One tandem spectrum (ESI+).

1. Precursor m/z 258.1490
69.0730,7
96.0816,17 = C6H10N+
96.0879,8
100.0759,12 = C5H10NO+
111.0442,11 = C6H7O2+
114.0918,100 = C6H12NO+
131.1205,5
167.0848,4 = C13H11+ loss of C3H9NO2
178.1263,8
-> Best ion formula, uncertain: C16H20NO2+. Confidence 0.57. RT 2.5 min.

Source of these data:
Source given for the study: cover crops
Preparation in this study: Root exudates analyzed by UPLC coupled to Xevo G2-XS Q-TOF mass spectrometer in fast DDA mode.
Material: root exudate
Data set: CoverCrop RootExudates LCMS/MS DDA
Repository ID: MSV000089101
